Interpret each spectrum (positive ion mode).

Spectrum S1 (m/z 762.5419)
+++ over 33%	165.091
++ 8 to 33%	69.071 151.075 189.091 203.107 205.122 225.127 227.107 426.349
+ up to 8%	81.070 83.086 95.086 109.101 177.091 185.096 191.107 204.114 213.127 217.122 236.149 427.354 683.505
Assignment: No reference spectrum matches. No confident formula. Low-mass fragments fit 109.101 C8H13+, 95.086 C7H11+, 83.086 C6H11+, 81.070 C6H9+, 69.071 C5H9+. It comes off at 8.9 min.

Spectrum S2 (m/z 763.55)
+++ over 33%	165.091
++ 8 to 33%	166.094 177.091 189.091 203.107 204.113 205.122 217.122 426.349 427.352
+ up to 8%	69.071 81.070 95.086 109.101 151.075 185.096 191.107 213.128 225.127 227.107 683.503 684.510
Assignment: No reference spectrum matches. No confident formula. Low-mass fragments fit 109.101 C8H13+, 95.086 C7H11+, 81.070 C6H9+, 69.071 C5H9+. It comes off at 8.9 min.

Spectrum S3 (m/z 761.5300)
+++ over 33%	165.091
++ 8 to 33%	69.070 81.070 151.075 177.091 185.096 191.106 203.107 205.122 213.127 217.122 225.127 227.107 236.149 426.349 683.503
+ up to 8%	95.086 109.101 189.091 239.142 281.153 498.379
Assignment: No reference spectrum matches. No confident formula. Low-mass fragments fit 109.101 C8H13+, 95.086 C7H11+, 81.070 C6H9+, 69.070 C5H9+. It comes off at 8.9 min.

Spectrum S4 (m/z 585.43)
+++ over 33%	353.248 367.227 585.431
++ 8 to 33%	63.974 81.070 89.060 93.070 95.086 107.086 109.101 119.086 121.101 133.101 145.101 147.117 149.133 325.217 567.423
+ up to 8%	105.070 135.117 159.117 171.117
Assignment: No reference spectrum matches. No confident formula. Low-mass fragments fit 171.117 C13H15+, 149.133 C11H17+, 119.086 C9H11+, 109.101 C8H13+, 107.086 C8H11+, 105.070 C8H9+, 95.086 C7H11+, 93.070 C7H9+, 89.060 C4H9O2+, 81.070 C6H9+. Commonly read as 89.060 (polyethylene glycol unit), though other structures fit. It comes off at 8.9 min.

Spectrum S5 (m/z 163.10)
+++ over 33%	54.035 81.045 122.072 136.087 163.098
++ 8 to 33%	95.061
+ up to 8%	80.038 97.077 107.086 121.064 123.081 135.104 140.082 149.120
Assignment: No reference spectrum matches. No confident formula. Low-mass fragments fit 123.081 C8H11O+, 122.072 C6H8N3+, 107.086 C8H11+, 95.061 C5H7N2+, 81.045 C4H5N2+. It comes off at 9.0 min.

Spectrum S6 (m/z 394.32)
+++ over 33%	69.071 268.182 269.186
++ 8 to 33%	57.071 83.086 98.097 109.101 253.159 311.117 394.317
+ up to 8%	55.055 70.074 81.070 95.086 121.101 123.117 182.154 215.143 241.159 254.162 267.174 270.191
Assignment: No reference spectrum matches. No confident formula. Low-mass fragments fit 109.101 C8H13+, 98.097 C6H12N+, 95.086 C7H11+, 83.086 C6H11+, 81.070 C6H9+, 69.071 C5H9+, 57.071 C4H9+. It comes off at 9.0 min.

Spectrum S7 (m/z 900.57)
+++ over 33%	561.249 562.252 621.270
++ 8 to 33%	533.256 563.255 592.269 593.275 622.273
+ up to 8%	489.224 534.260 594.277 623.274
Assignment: Tentative composition C56H75N4O6+. What was isolated is the M+1 isotope of that ion. It comes off at 9.0 min.

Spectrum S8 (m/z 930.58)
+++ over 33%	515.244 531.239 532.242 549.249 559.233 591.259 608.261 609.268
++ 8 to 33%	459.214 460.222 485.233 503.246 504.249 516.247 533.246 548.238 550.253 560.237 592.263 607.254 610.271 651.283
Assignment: Ion C57H77N4O7+, likely [M+H]+ of C57H76N4O7; structure open. What was isolated is the M+1 isotope of that ion. It comes off at 9.0 min.

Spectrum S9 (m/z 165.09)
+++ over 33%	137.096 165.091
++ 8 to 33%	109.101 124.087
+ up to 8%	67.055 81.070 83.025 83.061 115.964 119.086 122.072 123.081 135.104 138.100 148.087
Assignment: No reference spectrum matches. No confident formula. Low-mass fragments fit 148.087 C8H10N3+, 137.096 C9H13O+, 124.087 C6H10N3+, 119.086 C9H11+, 109.101 C8H13+, 67.055 C5H7+. It comes off at 9.0 min.

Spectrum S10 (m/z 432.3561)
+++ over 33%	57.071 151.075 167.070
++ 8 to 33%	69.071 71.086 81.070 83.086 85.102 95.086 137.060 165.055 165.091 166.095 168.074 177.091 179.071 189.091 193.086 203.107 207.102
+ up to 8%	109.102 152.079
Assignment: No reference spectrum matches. No confident formula. Low-mass fragments fit 109.102 C8H13+, 95.086 C7H11+, 85.102 C6H13+, 83.086 C6H11+, 81.070 C6H9+, 71.086 C5H11+, 69.071 C5H9+. It comes off at 9.0 min.

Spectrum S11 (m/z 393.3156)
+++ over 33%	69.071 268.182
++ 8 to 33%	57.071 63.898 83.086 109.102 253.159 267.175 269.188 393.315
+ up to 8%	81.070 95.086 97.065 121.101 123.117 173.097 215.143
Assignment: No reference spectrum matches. No confident formula. Low-mass fragments fit 123.117 C9H15+, 109.102 C8H13+, 95.086 C7H11+, 83.086 C6H11+, 81.070 C6H9+, 69.071 C5H9+, 57.071 C4H9+. It comes off at 9.0 min.

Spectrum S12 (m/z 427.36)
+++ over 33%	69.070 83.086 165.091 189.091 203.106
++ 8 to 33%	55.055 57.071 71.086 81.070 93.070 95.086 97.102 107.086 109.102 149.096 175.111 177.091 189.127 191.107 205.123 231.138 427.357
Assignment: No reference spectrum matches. No confident formula. Low-mass fragments fit 149.096 C10H13O+, 109.102 C8H13+, 107.086 C8H11+, 97.102 C7H13+, 95.086 C7H11+, 93.070 C7H9+, 83.086 C6H11+, 81.070 C6H9+, 71.086 C5H11+, 69.070 C5H9+, 57.071 C4H9+, 55.055 C4H7+. It comes off at 9.1 min.

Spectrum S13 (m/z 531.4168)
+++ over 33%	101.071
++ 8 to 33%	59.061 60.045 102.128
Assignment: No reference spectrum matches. No confident formula. Low-mass fragments fit 102.128 C6H16N+, 101.071 C4H9N2O+, 60.045 C2H6NO+, 59.061 C2H7N2+. It comes off at 9.1 min.

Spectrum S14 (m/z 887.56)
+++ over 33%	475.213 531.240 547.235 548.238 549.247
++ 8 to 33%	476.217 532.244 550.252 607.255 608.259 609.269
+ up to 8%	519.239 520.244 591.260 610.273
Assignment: Tentative composition C55H73N4O6+. What was isolated is the M+2 isotope of that ion. It comes off at 9.1 min.

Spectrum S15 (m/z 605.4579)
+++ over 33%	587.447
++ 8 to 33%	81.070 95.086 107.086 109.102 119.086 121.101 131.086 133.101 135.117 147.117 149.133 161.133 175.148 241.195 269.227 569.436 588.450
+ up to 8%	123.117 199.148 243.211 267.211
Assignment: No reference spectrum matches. No confident formula. Low-mass fragments fit 161.133 C12H17+, 149.133 C11H17+, 131.086 C10H11+, 123.117 C9H15+, 119.086 C9H11+, 109.102 C8H13+, 107.086 C8H11+, 95.086 C7H11+, 81.070 C6H9+. It comes off at 9.1 min.

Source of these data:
Species: Euphorbiaceae
Instrument: Q-Exactive Plus
Preparation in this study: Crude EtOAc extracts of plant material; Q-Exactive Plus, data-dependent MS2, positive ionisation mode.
Material: plant crude extract
Method: Q-Exactive Plus, ddMS2, positive mode
Extract: ethyl acetate
Setting: New Caledonia
Data set: New Caledonian Euphorbiaceae part1
